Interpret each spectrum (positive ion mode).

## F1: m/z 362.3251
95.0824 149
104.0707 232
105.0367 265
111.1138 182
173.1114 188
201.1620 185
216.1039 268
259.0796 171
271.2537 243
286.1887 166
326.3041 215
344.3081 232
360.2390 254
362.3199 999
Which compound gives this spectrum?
Mass differences fit 2 H2O to 326.3041. By mass alone: 104.0707 C4H10NO2+. No confident formula. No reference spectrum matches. Eluted at 5.2 min.

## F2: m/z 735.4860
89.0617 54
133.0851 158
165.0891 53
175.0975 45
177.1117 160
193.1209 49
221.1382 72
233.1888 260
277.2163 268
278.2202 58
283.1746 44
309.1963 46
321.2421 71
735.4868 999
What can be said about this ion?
[M+H]+ of C38H70O13; a weak lead is CCCCCCCCc1ccc(OCCOCCOCCOCCOCCOCCOCCOCCOCCOCCOCCOCCO)cc1 or something close to it. Estimated probability 0.50. Eluted at 5.8 min.
Possible structures for C38H70O13 [M+H]+ (probability): 0.30 CC(C)(C)CC(C)(C)c1ccc(OCCOCCOCCOCCOCCOCCOCCOCCOCCOCCOCCOCCO)cc1; 0.16 CCCCCCCCc1ccc(OCCOCCOCCOCCOCCOCCOCCOCCOCCOCCOCCOCCO)cc1; 0.54 other
Assigned peaks: 735.4868 C38H71O13+ precursor; 321.2421 C20H33O3+; 283.1746 C12H27O7+; 277.2163 C18H29O2+; 233.1888 C16H25O+; 221.1382 C10H21O5+; 193.1209 C12H17O2+; 177.1117 C8H17O4+; 175.0975 C8H15O4+; 133.0851 C6H13O3+

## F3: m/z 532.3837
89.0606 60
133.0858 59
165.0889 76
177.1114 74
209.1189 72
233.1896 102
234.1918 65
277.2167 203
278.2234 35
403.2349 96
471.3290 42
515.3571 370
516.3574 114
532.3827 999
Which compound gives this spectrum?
[M+NH4]+ of C28H50O8, probably CC(C)(C)CC(C)(C)c1ccc(OCCOCCOCCOCCOCCOCCOCCO)cc1. Likely class: Benzene and substituted derivatives. Estimated probability 0.74. Eluted at 5.9 min.
Possible structures for C28H50O8 [M+NH4]+ (probability): 0.74 CC(C)(C)CC(C)(C)c1ccc(OCCOCCOCCOCCOCCOCCOCCO)cc1; 0.04 CCCCCC(C)(C)c1ccc(OCCOCCOCCOCCOCCOCCOCCO)cc1; 0.22 other
Assigned peaks: 532.3827 C28H54NO8+ precursor; 515.3571 C28H51O8+; 471.3290 C26H47O7+ (piece *OCCOCCOCCOCCOCCOCCOc1ccc(C(C)(C)CC(C)(C)C)cc1); 403.2349 C20H35O8+ (piece *c1ccc(OCCOCCOCCOCCOCCOCCOCCO)cc1); 277.2167 C18H29O2+ (piece *CCOCCOc1ccc(C(C)(C)CC(C)(C)C)cc1); 233.1896 C16H25O+ (piece *CCOc1ccc(C(C)(C)CC(C)(C)C)cc1)

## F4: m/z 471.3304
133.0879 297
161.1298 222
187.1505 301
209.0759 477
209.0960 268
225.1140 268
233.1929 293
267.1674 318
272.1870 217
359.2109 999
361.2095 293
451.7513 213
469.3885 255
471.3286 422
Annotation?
Tentative composition C26H47O7+. This scan alone may not settle the call. Some main peaks are unassigned, so the spectrum may be mixed. Eluted at 5.9 min.

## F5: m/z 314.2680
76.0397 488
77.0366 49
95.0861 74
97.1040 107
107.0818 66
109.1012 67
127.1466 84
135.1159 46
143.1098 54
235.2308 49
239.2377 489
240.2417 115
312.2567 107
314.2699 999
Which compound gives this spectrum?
[M+H]+ of C18H35NO3; a weak lead is N-palmitoylglycine, CCCCCCCCCCCCCCCC(=O)NCC(=O)O or something close to it. Likely class: Carboxylic acids and derivatives. Estimated probability 0.61. Eluted at 6.6 min.
Possible structures for C18H35NO3 [M+H]+ (probability): 0.61 N-palmitoylglycine, CCCCCCCCCCCCCCCC(=O)NCC(=O)O; 0.39 other
Assigned peaks: 314.2699 C18H36NO3+ precursor; 239.2377 C16H31O+; 135.1159 C10H15+; 127.1466 C9H19+; 109.1012 C8H13+; 95.0861 C7H11+; 76.0397 C2H6NO2+

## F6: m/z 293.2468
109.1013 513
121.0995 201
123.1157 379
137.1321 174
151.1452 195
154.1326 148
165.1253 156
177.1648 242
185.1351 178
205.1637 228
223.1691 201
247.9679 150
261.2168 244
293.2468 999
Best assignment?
Ion formula C19H33O2+; adduct and structure open. Eluted at 6.6 min.

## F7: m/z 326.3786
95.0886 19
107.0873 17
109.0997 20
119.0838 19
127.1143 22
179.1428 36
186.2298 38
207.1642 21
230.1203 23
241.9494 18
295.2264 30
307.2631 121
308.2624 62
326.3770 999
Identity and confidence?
No confident formula. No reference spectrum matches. Eluted at 6.7 min.

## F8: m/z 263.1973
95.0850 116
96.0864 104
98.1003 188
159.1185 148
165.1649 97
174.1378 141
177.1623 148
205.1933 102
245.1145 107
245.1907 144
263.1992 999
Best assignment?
Tentative composition C15H28NaO2+. Eluted at 6.7 min.

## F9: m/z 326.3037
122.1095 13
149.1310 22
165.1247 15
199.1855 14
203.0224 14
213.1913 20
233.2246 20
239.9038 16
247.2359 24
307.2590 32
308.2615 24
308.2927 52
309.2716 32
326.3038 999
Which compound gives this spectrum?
Ion formula C20H40NO2+; adduct and structure open. Eluted at 6.7 min.

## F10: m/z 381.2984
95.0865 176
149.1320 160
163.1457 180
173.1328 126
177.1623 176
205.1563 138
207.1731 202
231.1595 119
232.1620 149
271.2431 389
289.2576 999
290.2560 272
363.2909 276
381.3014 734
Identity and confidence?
Ion C23H41O4+, likely [M+H]+ of C23H40O4; structure open. Eluted at 6.7 min.

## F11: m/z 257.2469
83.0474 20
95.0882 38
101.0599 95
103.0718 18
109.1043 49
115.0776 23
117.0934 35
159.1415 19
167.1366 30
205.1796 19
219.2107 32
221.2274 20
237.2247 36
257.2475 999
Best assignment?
Ion formula C16H33O2+; adduct and structure open. Eluted at 7.3 min.

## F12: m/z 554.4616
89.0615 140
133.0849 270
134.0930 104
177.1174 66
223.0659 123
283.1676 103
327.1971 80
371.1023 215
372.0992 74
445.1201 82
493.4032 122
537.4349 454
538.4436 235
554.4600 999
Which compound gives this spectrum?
Ion formula C29H64NO8+; adduct and structure open. This ion alone may not settle the call. Eluted at 7.5 min.

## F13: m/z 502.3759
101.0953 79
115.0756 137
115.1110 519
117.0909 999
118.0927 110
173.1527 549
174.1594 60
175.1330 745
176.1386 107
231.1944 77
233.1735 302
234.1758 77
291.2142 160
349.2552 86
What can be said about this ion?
By mass alone: 174.1594 C8H20N3O+. No confident formula. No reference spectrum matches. Eluted at 8.1 min.

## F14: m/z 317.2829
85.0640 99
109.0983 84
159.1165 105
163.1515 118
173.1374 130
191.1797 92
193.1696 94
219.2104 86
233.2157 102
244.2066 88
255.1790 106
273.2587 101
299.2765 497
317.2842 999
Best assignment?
Tentative composition C22H37O+. Eluted at 8.1 min.

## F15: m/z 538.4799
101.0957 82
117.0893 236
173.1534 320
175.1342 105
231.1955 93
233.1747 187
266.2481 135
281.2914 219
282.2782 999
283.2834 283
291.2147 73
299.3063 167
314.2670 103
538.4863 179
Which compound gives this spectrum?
Tentative composition C33H64NO4+. This scan alone may not settle the call. Estimated probability 0.87. Eluted at 8.2 min.
Assigned peaks: 538.4863 C33H64NO4+ precursor; 314.2670 C18H36NO3+; 282.2782 C18H36NO+; 266.2481 C17H32NO+; 233.1747 C12H25O4+; 231.1955 C13H27O3+; 173.1534 C10H21O2+; 101.0957 C6H13O+

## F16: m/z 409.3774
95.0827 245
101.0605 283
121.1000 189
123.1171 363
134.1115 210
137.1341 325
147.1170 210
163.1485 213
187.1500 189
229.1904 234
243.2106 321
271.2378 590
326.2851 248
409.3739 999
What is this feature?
By mass alone: 163.1485 C12H19+, 147.1170 C11H15+, 123.1171 C9H15+, 101.0605 C5H9O2+. No confident formula. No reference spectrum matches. Eluted at 9.0 min.

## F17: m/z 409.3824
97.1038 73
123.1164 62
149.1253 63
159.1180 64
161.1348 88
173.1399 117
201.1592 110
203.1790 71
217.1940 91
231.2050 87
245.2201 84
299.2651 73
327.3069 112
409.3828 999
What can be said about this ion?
Tentative composition C30H49+. This scan alone may not settle the call. Eluted at 9.0 min.

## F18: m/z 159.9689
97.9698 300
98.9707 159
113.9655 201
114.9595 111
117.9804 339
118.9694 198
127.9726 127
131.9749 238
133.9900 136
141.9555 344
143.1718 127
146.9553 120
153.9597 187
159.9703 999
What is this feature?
Likely inorganic or metal-containing ion. This scan alone may not settle the call. Estimated probability 0.78. Eluted at 9.7 min.

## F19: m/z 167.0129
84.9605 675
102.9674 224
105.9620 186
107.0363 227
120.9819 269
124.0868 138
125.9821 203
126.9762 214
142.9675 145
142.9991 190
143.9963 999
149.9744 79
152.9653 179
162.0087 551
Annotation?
Reads as calcium adduct ion (CaC5H7N2O2+). Estimated probability 0.86. Eluted at 9.9 min.

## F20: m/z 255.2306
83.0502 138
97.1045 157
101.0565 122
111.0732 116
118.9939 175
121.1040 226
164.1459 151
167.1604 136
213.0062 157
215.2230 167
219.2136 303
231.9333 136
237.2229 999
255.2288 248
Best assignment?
Ion C16H31O2+, likely [M+H]+ of C16H30O2; structure open. Some main peaks are unassigned, so the spectrum may be mixed. Eluted at 10.0 min.

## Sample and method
Source: Homo sapiens
Mass spectrometer: maXis
Preparation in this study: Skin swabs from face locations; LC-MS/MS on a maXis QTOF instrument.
Treatment: Colgate facial cleanser
Time: day 14, 84 hours after use
Material: facial skin swab
Data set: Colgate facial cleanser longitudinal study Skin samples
